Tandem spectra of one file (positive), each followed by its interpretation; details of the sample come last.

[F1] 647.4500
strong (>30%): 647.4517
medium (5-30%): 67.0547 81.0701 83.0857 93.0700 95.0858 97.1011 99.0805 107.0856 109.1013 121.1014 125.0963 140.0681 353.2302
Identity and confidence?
Ion formula probably C36H64NaO8+. A better scan would help confirm this. RT = 319 s.
Assigned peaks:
- m/z 647.4517 precursor
- m/z 125.0963 C8H13O+
- m/z 109.1013 C8H13+
- m/z 107.0856 C8H11+
- m/z 99.0805 C6H11O+
- m/z 97.1011 C7H13+
- m/z 95.0858 C7H11+
- m/z 93.0700 C7H9+
- m/z 83.0857 C6H11+
- m/z 81.0701 C6H9+
- m/z 67.0547 C5H7+

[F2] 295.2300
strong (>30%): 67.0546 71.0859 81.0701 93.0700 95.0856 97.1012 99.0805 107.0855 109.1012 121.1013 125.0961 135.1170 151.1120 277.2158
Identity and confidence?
Small ions: 95.0856 C7H11+, 93.0700 C7H9+, 81.0701 C6H9+, 71.0859 C5H11+, 67.0546 C5H7+. RT = 286 s

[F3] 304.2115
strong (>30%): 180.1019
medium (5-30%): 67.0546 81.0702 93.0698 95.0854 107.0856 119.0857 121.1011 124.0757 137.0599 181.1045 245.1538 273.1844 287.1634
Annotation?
Candidate ion formulas, none certain: C15H30NO5+ 0.09. Small ions: 119.0857 C9H11+, 107.0856 C8H11+, 95.0854 C7H11+, 93.0698 C7H9+, 81.0702 C6H9+, 67.0546 C5H7+. RT = 215 s

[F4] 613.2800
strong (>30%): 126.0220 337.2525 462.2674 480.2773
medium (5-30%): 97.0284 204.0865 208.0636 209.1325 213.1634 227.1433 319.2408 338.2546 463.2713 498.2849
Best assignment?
Tentatively 3-Sulfocholyltaurine, CC(CCC(=O)NCCS(=O)(=O)O)C1CCC2C3C(O)CC4CC(OS(=O)(=O)O)CCC4(C)C3CC(O)C12C or a related isomer (C26H45NO10S2, [M+NH4]+). Likely class: Steroids and steroid derivatives. RT = 237 s.
Candidates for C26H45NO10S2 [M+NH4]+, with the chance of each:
- 3-Sulfocholyltaurine, CC(CCC(=O)NCCS(=O)(=O)O)C1CCC2C3C(O)CC4CC(OS(=O)(=O)O)CCC4(C)C3CC(O)C12C 0.28
- CC(CCC(=O)NCCS(=O)(=O)O)C1CCC2C3C(OS(=O)(=O)O)CC4CC(O)CCC4(C)C3CC(O)C12C 0.14
- CC(CCC(=O)NCCS(=O)(=O)O)C1CCC2C3C(O)CC4CC(O)CCC4(C)C3CC(OS(=O)(=O)O)C12C (in silico) 0.03
- something else 0.55
Assigned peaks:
- m/z 480.2773 C22H42NO10+ (C4H7NS2 lost)
- m/z 462.2674 C22H40NO9+ (C4H9NOS2 lost)
- m/z 227.1433 C16H19O+
- m/z 213.1634 C16H21+
- m/z 208.0636 C7H14NO4S+
- m/z 126.0220 C2H8NO3S+
- m/z 97.0284 C5H5O2+

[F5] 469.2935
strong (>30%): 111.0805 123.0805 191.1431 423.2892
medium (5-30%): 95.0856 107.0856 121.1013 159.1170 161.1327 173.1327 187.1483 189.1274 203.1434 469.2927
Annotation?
Likely formula C29H40O5 ([M+H]+, ion C29H41O5+). RT = 299 s.
Assigned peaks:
- m/z 469.2927 precursor
- m/z 423.2892 C28H39O3+ (CH2O2 lost)
- m/z 203.1434 C14H19O+
- m/z 191.1431 C13H19O+
- m/z 189.1274 C13H17O+
- m/z 187.1483 C14H19+
- m/z 173.1327 C13H17+
- m/z 161.1327 C12H17+
- m/z 159.1170 C12H15+
- m/z 123.0805 C8H11O+
- m/z 111.0805 C7H11O+
- m/z 107.0856 C8H11+
- m/z 95.0856 C7H11+

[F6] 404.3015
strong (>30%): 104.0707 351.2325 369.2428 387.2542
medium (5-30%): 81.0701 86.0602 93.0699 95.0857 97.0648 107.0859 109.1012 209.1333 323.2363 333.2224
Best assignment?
Ion formula probably C21H42NO6+. Another ion of the same compound would help confirm this. RT = 230 s.
Assigned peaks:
- m/z 209.1333 C16H17+ (C5H25NO6 lost)
- m/z 109.1012 C8H13+
- m/z 107.0859 C8H11+
- m/z 104.0707 C4H10NO2+
- m/z 97.0648 C6H9O+
- m/z 95.0857 C7H11+
- m/z 93.0699 C7H9+
- m/z 86.0602 C4H8NO+
- m/z 81.0701 C6H9+

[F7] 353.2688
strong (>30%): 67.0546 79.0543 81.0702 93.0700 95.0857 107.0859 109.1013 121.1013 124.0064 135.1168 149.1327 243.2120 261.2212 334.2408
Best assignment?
Tentatively the lipid MG 18:3 (C21H36O4, [M+H]+). RT = 295 s.
Assigned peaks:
- m/z 261.2212 C18H29O+ (C3H8O3 lost)
- m/z 243.2120 C18H27+ (C3H10O4 lost)
- m/z 149.1327 C11H17+
- m/z 135.1168 C10H15+
- m/z 109.1013 C8H13+
- m/z 107.0859 C8H11+
- m/z 95.0857 C7H11+
- m/z 93.0700 C7H9+
- m/z 81.0702 C6H9+
- m/z 79.0543 C6H7+
- m/z 67.0546 C5H7+

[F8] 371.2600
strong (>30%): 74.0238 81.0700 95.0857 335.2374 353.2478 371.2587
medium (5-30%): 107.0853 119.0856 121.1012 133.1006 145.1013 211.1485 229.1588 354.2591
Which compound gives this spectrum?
Losses from the precursor: 2 H2O to 335.2374. Small ions: 145.1013 C11H13+, 133.1006 C10H13+, 119.0856 C9H11+, 107.0853 C8H11+, 95.0857 C7H11+, 81.0700 C6H9+, 74.0238 C2H4NO2+. RT = 211 s

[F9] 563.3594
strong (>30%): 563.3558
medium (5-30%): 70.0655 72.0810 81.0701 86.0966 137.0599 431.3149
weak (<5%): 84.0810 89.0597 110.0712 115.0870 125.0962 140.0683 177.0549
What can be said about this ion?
Losses from the precursor: C5H8O4 to 431.3149. Small ions: 115.0870 C5H11N2O+, 89.0597 C4H9O2+, 86.0966 C5H12N+, 84.0810 C5H10N+, 81.0701 C6H9+, 72.0810 C4H10N+, 70.0655 C4H8N+. Often a marker: 89.0597 (polyethylene glycol unit), 86.0966 (leucine or isoleucine immonium), 84.0810 (lysine or pipecolate immonium); isomers are possible. RT = 203 s

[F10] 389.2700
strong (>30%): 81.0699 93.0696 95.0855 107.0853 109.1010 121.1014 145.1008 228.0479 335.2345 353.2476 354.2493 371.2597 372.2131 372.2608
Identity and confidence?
Losses from the precursor: H2O to 371.2597, 2 H2O to 353.2476. Small ions: 145.1008 C11H13+, 109.1010 C8H13+, 107.0853 C8H11+, 95.0855 C7H11+, 93.0696 C7H9+, 81.0699 C6H9+. RT = 211 s

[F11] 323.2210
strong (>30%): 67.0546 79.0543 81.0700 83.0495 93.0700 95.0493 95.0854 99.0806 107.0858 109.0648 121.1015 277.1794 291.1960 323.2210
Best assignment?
Losses from the precursor: CH4O to 291.1960, C2H6O to 277.1794. Small ions: 107.0858 C8H11+, 95.0854 C7H11+, 93.0700 C7H9+, 81.0700 C6H9+, 79.0543 C6H7+, 67.0546 C5H7+. RT = 221 s

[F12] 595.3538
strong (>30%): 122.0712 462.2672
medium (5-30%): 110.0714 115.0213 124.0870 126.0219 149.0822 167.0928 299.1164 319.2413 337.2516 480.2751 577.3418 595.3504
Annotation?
No confident match or formula. RT = 206 s

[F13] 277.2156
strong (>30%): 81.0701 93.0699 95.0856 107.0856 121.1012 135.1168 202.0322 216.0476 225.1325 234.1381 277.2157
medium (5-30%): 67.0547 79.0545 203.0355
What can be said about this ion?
Composition C18H29O2+; not identified further. RT = 297 s.
Assigned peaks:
- m/z 277.2157 precursor
- m/z 135.1168 C10H15+ (C8H14O2 lost)
- m/z 107.0856 C8H11+ (C10H18O2 lost)
- m/z 95.0856 C7H11+ (C11H18O2 lost)
- m/z 93.0699 C7H9+ (C11H20O2 lost)
- m/z 81.0701 C6H9+ (C12H20O2 lost)
- m/z 79.0545 C6H7+ (C12H22O2 lost)
- m/z 67.0547 C5H7+

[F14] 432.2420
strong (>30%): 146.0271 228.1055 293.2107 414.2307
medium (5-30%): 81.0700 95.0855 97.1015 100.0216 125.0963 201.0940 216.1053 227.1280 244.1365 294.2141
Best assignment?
Likely formula C21H37NO6S ([M+H]+, ion C21H38NO6S+). RT = 219 s.
Assigned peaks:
- m/z 414.2307 C21H36NO5S+ (H2O lost)
- m/z 293.2107 C18H29O3+ (C3H9NO3S lost)
- m/z 244.1365 C12H22NO2S+ (C9H16O4 lost)
- m/z 228.1055 C11H18NO2S+
- m/z 227.1280 C12H19O4+
- m/z 216.1053 C10H18NO2S+
- m/z 201.0940 C10H17O2S+
- m/z 146.0271 C5H8NO2S+
- m/z 125.0963 C8H13O+
- m/z 100.0216 C4H6NS+
- m/z 97.1015 C7H13+
- m/z 95.0855 C7H11+
- m/z 81.0700 C6H9+

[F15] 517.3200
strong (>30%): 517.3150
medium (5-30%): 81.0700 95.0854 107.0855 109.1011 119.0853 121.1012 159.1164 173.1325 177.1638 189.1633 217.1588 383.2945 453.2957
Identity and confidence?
Ion formula probably C30H45O7+. RT = 256 s.
Candidates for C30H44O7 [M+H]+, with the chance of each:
- CC1(C(=O)O)CCC2(C)CCC3(C)C(=CC(=O)C4C(C)(CC(=O)O)C(C(C)(C)C(=O)O)CCC43C)C2C1 0.10
- something else 0.90
Assigned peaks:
- m/z 517.3150 precursor
- m/z 383.2945 C26H39O2+ (C4H6O5 lost)
- m/z 217.1588 C15H21O+
- m/z 189.1633 C14H21+
- m/z 177.1638 C13H21+
- m/z 173.1325 C13H17+
- m/z 159.1164 C12H15+
- m/z 119.0853 C9H11+
- m/z 109.1011 C8H13+
- m/z 107.0855 C8H11+
- m/z 95.0854 C7H11+
- m/z 81.0700 C6H9+

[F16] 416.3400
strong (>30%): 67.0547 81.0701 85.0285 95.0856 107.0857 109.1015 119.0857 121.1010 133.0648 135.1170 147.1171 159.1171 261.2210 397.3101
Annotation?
Ion formula probably C23H46NO5+. RT = 300 s.
Assigned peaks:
- m/z 159.1171 C12H15+
- m/z 147.1171 C11H15+
- m/z 135.1170 C10H15+
- m/z 133.0648 C9H9O+
- m/z 119.0857 C9H11+
- m/z 109.1015 C8H13+
- m/z 107.0857 C8H11+
- m/z 95.0856 C7H11+
- m/z 85.0285 C4H5O2+
- m/z 81.0701 C6H9+
- m/z 67.0547 C5H7+

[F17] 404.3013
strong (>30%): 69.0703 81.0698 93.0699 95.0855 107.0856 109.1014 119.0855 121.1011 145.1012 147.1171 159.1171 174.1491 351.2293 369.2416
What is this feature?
Ion formula probably C21H42NO6+. RT = 209 s.
Assigned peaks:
- m/z 174.1491 C9H20NO2+
- m/z 159.1171 C12H15+
- m/z 147.1171 C11H15+
- m/z 145.1012 C11H13+
- m/z 119.0855 C9H11+
- m/z 109.1014 C8H13+
- m/z 107.0856 C8H11+
- m/z 95.0855 C7H11+
- m/z 93.0699 C7H9+
- m/z 81.0698 C6H9+
- m/z 69.0703 C5H9+

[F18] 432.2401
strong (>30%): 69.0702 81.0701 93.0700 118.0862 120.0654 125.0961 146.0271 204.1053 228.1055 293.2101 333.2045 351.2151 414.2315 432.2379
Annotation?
Candidate ion formulas, none certain: C21H38NO6S+ 0.68. If right, neutral C21H37NO6S, [M+H]+. Assuming C21H38NO6S+: fragment formulas: 414.2315 C21H36NO5S+, 351.2151 C20H31O5+, 333.2045 C20H29O4+, 293.2101 C18H29O3+, 228.1055 C11H18NO2S+, 204.1053 C9H18NO2S+, 146.0271 C5H8NO2S+, 125.0961 C8H13O+, 120.0654 C4H10NO3+, 118.0862 C5H12NO2+, 93.0700 C7H9+, 81.0701 C6H9+, 69.0702 C5H9+. Losses from the precursor: H2O to 414.2315. RT = 208 s

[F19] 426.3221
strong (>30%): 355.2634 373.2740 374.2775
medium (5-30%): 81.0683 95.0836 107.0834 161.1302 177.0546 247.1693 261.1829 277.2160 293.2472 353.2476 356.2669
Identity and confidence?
Likely formula C24H40O5 ([M+NH4]+, ion C24H44NO5+). RT = 226 s.
Assigned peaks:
- m/z 373.2740 C24H37O3+ (2 H2O + NH3 lost)
- m/z 355.2634 C24H35O2+ (H9NO3 lost)
- m/z 293.2472 C19H33O2+ (C5H11NO3 lost)
- m/z 277.2160 C18H29O2+ (C6H15NO3 lost)
- m/z 177.0546 C10H9O3+

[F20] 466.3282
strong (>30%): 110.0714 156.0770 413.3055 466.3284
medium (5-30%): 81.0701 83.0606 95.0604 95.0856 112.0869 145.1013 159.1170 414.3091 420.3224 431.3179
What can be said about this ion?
Ion formula probably C25H44N3O5+. RT = 230 s.
Candidates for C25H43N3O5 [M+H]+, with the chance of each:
- O=C(O)CCCCCCCCCCCCCCCCCC(=O)NC(Cc1cnc[nH]1)C(=O)O (in silico) 0.10
- something else 0.90
Assigned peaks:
- m/z 466.3284 precursor
- m/z 420.3224 C24H42N3O3+ (CH2O2 lost)
- m/z 413.3055 C25H39N3O2+•
- m/z 159.1170 C12H15+
- m/z 156.0770 C6H10N3O2+
- m/z 145.1013 C11H13+
- m/z 112.0869 C5H10N3+
- m/z 110.0714 C5H8N3+
- m/z 95.0856 C7H11+
- m/z 95.0604 C5H7N2+
- m/z 83.0606 C4H7N2+
- m/z 81.0701 C6H9+

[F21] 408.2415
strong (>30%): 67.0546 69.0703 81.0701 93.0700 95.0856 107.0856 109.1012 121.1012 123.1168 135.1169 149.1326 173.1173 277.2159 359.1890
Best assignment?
Likely formula C19H34O6S ([M+NH4]+, ion C19H38NO6S+). RT = 274 s.
Assigned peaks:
- m/z 359.1890 C18H31O5S+ (CH7NO lost)
- m/z 277.2159 C18H29O2+ (CH9NO4S lost)
- m/z 173.1173 C9H17O3+
- m/z 149.1326 C11H17+
- m/z 135.1169 C10H15+
- m/z 123.1168 C9H15+
- m/z 109.1012 C8H13+
- m/z 107.0856 C8H11+
- m/z 95.0856 C7H11+
- m/z 93.0700 C7H9+
- m/z 81.0701 C6H9+
- m/z 69.0703 C5H9+
- m/z 67.0546 C5H7+

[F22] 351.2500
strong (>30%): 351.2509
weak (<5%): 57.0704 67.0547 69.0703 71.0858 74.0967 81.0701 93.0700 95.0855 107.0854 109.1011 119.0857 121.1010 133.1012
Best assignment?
Ion formula probably C19H36NaO4+. RT = 316 s.
Assigned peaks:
- m/z 351.2509 precursor
- m/z 133.1012 C10H13+
- m/z 119.0857 C9H11+
- m/z 109.1011 C8H13+
- m/z 107.0854 C8H11+
- m/z 95.0855 C7H11+
- m/z 93.0700 C7H9+
- m/z 81.0701 C6H9+
- m/z 71.0858 C5H11+
- m/z 69.0703 C5H9+
- m/z 67.0547 C5H7+
- m/z 57.0704 C4H9+

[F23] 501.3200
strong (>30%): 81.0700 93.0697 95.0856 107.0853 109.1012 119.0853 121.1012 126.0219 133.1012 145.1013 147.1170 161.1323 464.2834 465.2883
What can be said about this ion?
Composition C30H45O6+; not identified further. A better scan would help confirm this. RT = 246 s.
Assigned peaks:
- m/z 161.1323 C12H17+
- m/z 147.1170 C11H15+
- m/z 145.1013 C11H13+
- m/z 133.1012 C10H13+
- m/z 119.0853 C9H11+
- m/z 109.1012 C8H13+
- m/z 107.0853 C8H11+
- m/z 95.0856 C7H11+
- m/z 93.0697 C7H9+
- m/z 81.0700 C6H9+

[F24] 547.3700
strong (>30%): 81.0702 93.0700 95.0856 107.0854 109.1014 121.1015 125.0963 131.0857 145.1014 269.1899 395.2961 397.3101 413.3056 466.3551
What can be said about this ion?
Small ions: 145.1014 C11H13+, 131.0857 C10H11+, 109.1014 C8H13+, 107.0854 C8H11+, 95.0856 C7H11+, 93.0700 C7H9+, 81.0702 C6H9+. RT = 229 s

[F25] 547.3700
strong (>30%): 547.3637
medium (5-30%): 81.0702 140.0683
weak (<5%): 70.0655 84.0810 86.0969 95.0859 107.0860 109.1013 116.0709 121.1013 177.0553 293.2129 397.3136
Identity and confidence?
Small ions: 116.0709 C5H10NO2+, 109.1013 C8H13+, 107.0860 C8H11+, 95.0859 C7H11+, 86.0969 C5H12N+, 84.0810 C5H10N+, 81.0702 C6H9+, 70.0655 C4H8N+. Often a marker: 86.0969 (leucine or isoleucine immonium), 70.0655 (proline immonium); isomers are possible. RT = 216 s

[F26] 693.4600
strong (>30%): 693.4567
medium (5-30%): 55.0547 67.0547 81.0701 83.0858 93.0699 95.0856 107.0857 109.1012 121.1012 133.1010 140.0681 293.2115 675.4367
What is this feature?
Small ions: 133.1010 C10H13+, 109.1012 C8H13+, 107.0857 C8H11+, 95.0856 C7H11+, 93.0699 C7H9+, 83.0858 C6H11+, 81.0701 C6H9+, 67.0547 C5H7+, 55.0547 C4H7+. RT = 311 s

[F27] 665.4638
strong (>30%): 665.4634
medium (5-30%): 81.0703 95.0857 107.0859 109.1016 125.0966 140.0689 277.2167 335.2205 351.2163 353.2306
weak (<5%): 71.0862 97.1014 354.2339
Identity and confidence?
Ion formula probably C36H66NaO9+. A better scan would help confirm this. RT = 301 s.
Assigned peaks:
- m/z 665.4634 precursor
- m/z 277.2167 C18H29O2+
- m/z 125.0966 C8H13O+
- m/z 109.1016 C8H13+
- m/z 107.0859 C8H11+
- m/z 97.1014 C7H13+
- m/z 95.0857 C7H11+
- m/z 81.0703 C6H9+
- m/z 71.0862 C5H11+

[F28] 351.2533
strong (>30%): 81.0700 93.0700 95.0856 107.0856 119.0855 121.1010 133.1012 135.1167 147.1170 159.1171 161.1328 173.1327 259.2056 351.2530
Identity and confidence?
Likely formula C21H34O4 ([M+H]+, ion C21H35O4+). RT = 289 s.
Assigned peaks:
- m/z 351.2530 precursor
- m/z 259.2056 C18H27O+ (C3H8O3 lost)
- m/z 173.1327 C13H17+ (C8H18O4 lost)
- m/z 161.1328 C12H17+ (C9H18O4 lost)
- m/z 159.1171 C12H15+ (C9H20O4 lost)
- m/z 147.1170 C11H15+
- m/z 135.1167 C10H15+
- m/z 133.1012 C10H13+
- m/z 119.0855 C9H11+
- m/z 107.0856 C8H11+
- m/z 95.0856 C7H11+
- m/z 93.0700 C7H9+
- m/z 81.0700 C6H9+

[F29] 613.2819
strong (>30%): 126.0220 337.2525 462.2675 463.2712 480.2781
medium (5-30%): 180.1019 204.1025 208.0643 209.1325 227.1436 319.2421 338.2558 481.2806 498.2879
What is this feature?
Tentatively 3-Sulfocholyltaurine, CC(CCC(=O)NCCS(=O)(=O)O)C1CCC2C3C(O)CC4CC(OS(=O)(=O)O)CCC4(C)C3CC(O)C12C or a related isomer (C26H45NO10S2, [M+NH4]+). Likely class: Steroids and steroid derivatives. RT = 213 s.
Candidates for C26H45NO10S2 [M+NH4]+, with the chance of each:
- 3-Sulfocholyltaurine, CC(CCC(=O)NCCS(=O)(=O)O)C1CCC2C3C(O)CC4CC(OS(=O)(=O)O)CCC4(C)C3CC(O)C12C 0.28
- CC(CCC(=O)NCCS(=O)(=O)O)C1CCC2C3C(OS(=O)(=O)O)CC4CC(O)CCC4(C)C3CC(O)C12C 0.14
- CC(CCC(=O)NCCS(=O)(=O)O)C1CCC2C3C(O)CC4CC(O)CCC4(C)C3CC(OS(=O)(=O)O)C12C (in silico) 0.03
- something else 0.55
Assigned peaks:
- m/z 462.2675 C22H40NO9+ (C4H9NOS2 lost)
- m/z 227.1436 C16H19O+
- m/z 208.0643 C7H14NO4S+
- m/z 204.1025 C12H14NO2+
- m/z 180.1019 C10H14NO2+
- m/z 126.0220 C2H8NO3S+

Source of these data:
Species: Mus musculus
Acquired on: Q Exactive
Study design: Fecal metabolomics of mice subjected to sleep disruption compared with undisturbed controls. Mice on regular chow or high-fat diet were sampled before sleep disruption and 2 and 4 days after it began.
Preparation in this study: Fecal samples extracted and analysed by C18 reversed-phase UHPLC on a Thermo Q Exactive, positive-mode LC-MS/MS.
Medium: regular chow diet
Time: before sleep disruption
Latitude and longitude as deposited: 42.06 N, 87.67 W
Strain: C57BL/6N
Method: C18 RP UHPLC, Q Exactive, positive mode
Material: feces
Treatment: sleep disruption
Dataset: ONR MouseStudy
